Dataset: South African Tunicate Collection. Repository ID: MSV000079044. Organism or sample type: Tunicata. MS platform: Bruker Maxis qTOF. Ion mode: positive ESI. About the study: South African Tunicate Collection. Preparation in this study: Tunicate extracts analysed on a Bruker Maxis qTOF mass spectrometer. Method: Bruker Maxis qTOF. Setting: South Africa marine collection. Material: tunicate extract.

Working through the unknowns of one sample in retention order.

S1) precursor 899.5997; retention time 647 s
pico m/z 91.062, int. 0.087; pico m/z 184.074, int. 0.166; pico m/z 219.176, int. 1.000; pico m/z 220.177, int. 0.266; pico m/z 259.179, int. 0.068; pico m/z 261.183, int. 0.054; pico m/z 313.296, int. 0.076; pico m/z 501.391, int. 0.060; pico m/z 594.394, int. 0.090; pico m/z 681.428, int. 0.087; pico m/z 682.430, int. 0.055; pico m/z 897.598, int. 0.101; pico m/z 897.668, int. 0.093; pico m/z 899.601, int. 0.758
Tentative composition C56H83O9+. Another ion of the same compound would help confirm this.

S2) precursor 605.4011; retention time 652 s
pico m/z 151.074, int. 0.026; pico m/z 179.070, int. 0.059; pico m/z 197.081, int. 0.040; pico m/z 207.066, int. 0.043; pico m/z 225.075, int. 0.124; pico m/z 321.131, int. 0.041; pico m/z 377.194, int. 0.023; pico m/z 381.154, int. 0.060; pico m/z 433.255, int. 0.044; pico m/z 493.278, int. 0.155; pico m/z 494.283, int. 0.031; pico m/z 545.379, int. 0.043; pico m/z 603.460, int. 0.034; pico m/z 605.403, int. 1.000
Neutral losses: C2H4O2 to 545.379. Ion C33H58NaO8+, likely [M+Na]+ of C33H58O8; structure open.

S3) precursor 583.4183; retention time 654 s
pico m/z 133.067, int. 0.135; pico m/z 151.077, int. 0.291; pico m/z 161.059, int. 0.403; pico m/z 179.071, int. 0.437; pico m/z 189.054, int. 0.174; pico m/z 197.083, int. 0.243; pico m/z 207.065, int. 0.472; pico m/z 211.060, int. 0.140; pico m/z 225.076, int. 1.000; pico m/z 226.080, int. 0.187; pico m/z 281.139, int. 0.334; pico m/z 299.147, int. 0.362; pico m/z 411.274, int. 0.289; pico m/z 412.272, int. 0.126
Ion C33H59O8+, likely [M+H]+ of C33H58O8; structure open. Another ion of the same compound would help confirm this.

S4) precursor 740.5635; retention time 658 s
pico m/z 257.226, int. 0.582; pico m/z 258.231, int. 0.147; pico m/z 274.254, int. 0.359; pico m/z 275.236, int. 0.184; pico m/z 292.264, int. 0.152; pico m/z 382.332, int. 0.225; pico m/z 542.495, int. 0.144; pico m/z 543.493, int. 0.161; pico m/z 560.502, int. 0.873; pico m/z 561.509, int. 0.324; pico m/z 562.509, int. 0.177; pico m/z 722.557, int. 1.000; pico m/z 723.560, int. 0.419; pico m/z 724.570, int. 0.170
Neutral losses: H2O to 722.557, C6H12O6 to 560.502. Ion C42H78NO9+, likely [M+H]+ of C42H77NO9; structure open. Class: Sphingolipids.

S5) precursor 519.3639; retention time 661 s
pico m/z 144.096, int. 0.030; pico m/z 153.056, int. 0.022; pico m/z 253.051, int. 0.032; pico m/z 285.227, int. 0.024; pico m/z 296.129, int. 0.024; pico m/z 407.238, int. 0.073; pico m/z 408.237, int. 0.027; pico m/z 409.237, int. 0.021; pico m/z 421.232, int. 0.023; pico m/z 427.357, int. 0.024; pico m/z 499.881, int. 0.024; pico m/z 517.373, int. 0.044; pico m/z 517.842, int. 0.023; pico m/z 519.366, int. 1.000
Tentative composition C29H52NaO6+. Another ion of the same compound would help confirm this.

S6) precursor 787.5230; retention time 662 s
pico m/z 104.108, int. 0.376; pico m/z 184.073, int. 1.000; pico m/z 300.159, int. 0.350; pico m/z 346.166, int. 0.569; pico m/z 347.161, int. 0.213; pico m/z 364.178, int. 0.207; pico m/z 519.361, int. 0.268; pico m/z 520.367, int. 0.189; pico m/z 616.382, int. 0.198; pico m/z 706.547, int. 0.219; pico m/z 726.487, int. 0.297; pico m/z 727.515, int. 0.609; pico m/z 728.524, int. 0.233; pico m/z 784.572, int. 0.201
A weak lead: PS 35:4, C41H72NO10P, [M+NH4]+.

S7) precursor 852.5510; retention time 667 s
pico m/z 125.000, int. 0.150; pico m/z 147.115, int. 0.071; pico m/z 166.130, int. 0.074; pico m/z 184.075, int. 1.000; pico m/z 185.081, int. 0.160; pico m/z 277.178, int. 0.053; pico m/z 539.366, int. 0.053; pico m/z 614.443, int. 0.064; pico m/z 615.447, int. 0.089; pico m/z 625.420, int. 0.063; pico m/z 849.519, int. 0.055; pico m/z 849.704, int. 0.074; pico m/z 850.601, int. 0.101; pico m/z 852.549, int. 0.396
Tentative composition C48H80NNaO8P+.

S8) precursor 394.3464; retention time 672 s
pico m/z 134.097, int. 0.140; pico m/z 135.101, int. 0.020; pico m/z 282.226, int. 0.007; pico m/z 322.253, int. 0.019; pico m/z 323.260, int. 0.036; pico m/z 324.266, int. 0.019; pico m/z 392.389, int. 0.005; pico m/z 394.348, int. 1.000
Likely DODPA, CC(C)(C)CC(C)(C)c1ccc(Nc2ccc(C(C)(C)CC(C)(C)C)cc2)cc1 (C28H43N, [M+H]+).
Ranked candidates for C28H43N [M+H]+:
DODPA, CC(C)(C)CC(C)(C)c1ccc(Nc2ccc(C(C)(C)CC(C)(C)C)cc2)cc1 0.71
CCCCCC(C)(C)c1ccc(Nc2ccc(C(C)(C)CCCCC)cc2)cc1 0.12
CCC(C)(C)C(C)(C)c1ccc(Nc2ccc(C(C)(C)C(C)(C)CC)cc2)cc1 0.04
other 0.13

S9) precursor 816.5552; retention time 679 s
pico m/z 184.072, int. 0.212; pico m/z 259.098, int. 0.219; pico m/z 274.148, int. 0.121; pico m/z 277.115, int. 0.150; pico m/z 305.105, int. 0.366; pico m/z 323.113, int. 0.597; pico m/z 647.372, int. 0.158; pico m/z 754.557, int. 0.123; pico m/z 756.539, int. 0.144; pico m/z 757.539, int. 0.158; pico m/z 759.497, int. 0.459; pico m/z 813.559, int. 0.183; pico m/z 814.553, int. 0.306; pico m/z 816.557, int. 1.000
Neutral losses: C2H4O2 to 756.539. No confident formula. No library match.

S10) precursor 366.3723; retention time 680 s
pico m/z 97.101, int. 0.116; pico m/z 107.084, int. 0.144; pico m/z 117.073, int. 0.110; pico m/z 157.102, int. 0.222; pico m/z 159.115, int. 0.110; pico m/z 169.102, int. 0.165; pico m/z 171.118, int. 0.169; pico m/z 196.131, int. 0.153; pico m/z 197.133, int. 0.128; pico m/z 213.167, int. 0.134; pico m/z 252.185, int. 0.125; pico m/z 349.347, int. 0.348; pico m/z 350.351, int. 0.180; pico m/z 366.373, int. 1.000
Neutral losses: NH3 to 349.347. A weak lead: FA 24:1 amide, C24H47NO, [M+H]+.

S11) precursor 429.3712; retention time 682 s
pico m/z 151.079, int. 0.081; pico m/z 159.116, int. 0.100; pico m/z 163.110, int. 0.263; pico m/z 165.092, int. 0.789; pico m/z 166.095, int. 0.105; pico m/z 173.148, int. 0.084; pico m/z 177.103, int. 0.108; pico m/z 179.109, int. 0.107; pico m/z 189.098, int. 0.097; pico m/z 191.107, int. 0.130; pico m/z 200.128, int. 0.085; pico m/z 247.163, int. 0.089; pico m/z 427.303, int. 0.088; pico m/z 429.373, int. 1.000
Tentative composition C29H49O2+.

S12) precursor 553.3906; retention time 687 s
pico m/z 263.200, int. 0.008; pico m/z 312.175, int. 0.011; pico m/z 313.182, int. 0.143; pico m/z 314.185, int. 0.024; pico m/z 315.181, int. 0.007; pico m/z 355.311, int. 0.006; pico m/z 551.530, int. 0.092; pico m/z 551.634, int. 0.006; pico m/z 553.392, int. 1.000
Tentative composition C30H58NaO5S+.
Ranked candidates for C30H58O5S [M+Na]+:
Didodecyl 3,3'-sulphinylbispropionate, CCCCCCCCCCCCOC(=O)CC[S+]([O-])CCC(=O)OCCCCCCCCCCCC 0.35
other 0.65

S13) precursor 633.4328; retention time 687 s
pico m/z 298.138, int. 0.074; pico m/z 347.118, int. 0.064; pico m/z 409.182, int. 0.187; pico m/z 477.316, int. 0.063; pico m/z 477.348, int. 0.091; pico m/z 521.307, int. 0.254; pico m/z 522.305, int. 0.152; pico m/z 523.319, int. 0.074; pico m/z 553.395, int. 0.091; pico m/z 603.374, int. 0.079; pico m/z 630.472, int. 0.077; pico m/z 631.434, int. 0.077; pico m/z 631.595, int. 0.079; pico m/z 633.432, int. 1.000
Tentative composition C35H62NaO8+. A better scan would help confirm this.

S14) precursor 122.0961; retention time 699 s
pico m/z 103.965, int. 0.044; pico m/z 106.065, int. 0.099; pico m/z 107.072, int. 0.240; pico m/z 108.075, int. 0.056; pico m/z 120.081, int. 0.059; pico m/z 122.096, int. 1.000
[M+H]+ of C8H11N; a weak lead is N,N-Dimethylaniline, CN(C)c1ccccc1 or something close to it.
Ranked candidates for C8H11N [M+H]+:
N,N-Dimethylaniline, CN(C)c1ccccc1 0.39
2,4,6-Trimethylpyridine, Cc1cc(C)nc(C)c1 0.05
other 0.56

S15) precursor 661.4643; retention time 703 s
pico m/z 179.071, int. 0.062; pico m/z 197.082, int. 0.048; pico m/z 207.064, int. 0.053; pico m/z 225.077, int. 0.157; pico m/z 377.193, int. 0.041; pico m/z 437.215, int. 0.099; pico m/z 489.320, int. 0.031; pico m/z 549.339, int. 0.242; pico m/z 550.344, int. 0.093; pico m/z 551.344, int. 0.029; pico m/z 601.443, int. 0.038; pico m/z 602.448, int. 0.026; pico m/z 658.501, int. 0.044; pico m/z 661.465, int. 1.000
Neutral losses: C2H4O2 to 601.443. Tentative composition C37H66NaO8+.

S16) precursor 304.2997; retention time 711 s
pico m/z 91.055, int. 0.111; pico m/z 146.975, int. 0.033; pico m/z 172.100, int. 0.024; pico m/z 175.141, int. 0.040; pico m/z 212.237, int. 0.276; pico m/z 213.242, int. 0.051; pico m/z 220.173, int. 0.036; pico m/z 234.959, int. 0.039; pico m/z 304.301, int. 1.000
The ion is C21H38N+. Class: Benzene and substituted derivatives. A better scan would help confirm this.

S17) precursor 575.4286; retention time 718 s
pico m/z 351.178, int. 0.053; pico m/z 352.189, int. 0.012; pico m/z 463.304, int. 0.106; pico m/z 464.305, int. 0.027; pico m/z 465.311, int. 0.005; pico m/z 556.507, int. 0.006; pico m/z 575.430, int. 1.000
Ion C33H60NaO6+, likely [M+Na]+ of C33H60O6; structure open. A better scan would help confirm this.
Ranked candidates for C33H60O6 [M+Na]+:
tris(2-ethylhexyl) cyclohexane-1,2,4-tricarboxylate, CCCCC(CC)COC(=O)C1CCC(C(=O)OCC(CC)CCCC)C(C(=O)OCC(CC)CCCC)C1 0.22
tris(2-ethylhexyl) cyclohexane-1,3,5-tricarboxylate, CCCCC(CC)COC(=O)C1CC(C(=O)OCC(CC)CCCC)CC(C(=O)OCC(CC)CCCC)C1 0.07
tris(2-ethylhexyl) cyclohexane-1,2,3-tricarboxylate, CCCCC(CC)COC(=O)C1CCCC(C(=O)OCC(CC)CCCC)C1C(=O)OCC(CC)CCCC 0.03
other 0.68

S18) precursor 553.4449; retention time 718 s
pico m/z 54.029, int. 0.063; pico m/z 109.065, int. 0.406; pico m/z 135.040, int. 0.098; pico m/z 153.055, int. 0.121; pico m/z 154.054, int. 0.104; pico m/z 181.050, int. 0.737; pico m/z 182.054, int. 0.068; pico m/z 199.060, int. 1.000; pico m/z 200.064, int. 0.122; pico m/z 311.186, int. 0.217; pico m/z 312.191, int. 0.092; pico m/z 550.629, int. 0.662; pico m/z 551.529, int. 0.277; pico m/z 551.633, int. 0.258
Tentative composition C33H61O6+. Another ion of the same compound would help confirm this.

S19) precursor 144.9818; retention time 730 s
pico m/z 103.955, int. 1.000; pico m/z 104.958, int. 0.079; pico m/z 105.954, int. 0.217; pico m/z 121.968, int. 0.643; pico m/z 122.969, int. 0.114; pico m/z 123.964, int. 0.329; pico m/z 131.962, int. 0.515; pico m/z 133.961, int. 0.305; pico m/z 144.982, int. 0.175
Reads as inorganic or metal-containing ion.

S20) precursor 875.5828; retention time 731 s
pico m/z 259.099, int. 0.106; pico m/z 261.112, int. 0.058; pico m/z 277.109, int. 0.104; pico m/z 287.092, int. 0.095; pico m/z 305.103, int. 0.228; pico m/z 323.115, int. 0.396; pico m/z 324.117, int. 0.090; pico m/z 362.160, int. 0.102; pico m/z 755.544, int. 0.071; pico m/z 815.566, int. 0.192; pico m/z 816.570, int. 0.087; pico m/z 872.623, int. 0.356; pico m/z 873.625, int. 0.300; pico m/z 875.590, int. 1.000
Neutral losses: C2H4O2 to 815.566. No confident formula. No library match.

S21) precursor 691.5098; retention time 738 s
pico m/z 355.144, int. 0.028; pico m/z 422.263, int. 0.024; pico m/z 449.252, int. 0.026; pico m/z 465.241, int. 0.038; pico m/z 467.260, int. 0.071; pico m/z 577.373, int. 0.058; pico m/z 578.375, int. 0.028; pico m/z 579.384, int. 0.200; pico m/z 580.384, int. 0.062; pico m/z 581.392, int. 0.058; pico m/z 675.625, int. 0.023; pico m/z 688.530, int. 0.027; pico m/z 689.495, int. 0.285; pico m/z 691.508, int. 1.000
Candidate ion formulas, none certain: C48H67O3+, score 0.11. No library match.

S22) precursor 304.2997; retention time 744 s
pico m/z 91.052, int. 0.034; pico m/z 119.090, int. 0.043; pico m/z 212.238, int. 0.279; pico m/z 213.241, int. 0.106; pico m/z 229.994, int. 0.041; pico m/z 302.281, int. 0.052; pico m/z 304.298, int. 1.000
[M]+ of C21H38N; probably Benzododecinium, CCCCCCCCCCCC[N+](C)(C)Cc1ccccc1 or a near isomer.
Ranked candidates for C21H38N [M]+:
Benzododecinium, CCCCCCCCCCCC[N+](C)(C)Cc1ccccc1 0.46
other 0.54

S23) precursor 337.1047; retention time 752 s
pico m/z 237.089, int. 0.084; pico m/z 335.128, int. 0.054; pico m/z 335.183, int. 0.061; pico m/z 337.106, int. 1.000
Tentative composition C18H18NaO5+.

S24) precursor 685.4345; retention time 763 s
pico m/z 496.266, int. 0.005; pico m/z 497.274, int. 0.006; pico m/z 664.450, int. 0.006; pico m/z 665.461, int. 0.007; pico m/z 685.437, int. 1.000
Tentative composition C42H63NaO4P+. Another ion of the same compound would help confirm this.

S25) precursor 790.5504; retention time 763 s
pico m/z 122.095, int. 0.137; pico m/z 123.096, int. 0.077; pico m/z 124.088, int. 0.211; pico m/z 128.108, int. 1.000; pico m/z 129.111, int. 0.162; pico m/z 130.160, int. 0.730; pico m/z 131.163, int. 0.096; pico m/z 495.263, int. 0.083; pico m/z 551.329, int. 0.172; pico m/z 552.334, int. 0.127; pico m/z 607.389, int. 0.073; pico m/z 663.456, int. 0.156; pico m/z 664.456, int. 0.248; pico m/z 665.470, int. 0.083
Fragments with one fitting formula: 130.160 C8H20N+, 128.108 C7H14NO+. No confident formula. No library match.

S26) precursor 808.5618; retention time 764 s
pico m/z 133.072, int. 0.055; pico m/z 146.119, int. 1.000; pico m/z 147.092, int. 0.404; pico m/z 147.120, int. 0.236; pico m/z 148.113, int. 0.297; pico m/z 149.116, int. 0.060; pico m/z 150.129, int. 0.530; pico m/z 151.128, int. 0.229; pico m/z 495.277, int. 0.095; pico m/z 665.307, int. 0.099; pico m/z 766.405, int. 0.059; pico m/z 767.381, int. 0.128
Fragments with one fitting formula: 150.129 C10H16N+, 148.113 C10H14N+, 146.119 C7H16NO2+. No confident formula. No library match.

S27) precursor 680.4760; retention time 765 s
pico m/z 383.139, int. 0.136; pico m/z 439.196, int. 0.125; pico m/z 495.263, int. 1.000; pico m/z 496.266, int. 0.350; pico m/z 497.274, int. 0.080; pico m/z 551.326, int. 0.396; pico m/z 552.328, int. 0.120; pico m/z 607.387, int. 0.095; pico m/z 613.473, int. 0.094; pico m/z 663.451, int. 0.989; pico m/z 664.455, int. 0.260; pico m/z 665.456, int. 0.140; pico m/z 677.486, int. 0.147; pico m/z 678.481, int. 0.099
Neutral losses: NH3 to 663.451. Tentative composition C42H67NO4P+.

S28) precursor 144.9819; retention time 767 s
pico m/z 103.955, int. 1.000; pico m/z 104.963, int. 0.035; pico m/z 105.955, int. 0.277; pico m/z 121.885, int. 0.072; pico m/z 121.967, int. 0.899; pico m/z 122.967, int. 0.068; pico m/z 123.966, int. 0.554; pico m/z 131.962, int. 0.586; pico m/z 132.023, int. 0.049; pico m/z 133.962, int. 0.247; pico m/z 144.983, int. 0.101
Reads as inorganic or metal-containing ion.

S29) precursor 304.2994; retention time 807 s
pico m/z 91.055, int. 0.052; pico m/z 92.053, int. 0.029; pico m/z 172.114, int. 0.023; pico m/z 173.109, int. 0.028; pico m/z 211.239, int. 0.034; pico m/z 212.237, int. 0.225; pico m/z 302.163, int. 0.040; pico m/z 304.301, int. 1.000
The ion is C21H38N+. A better scan would help confirm this.
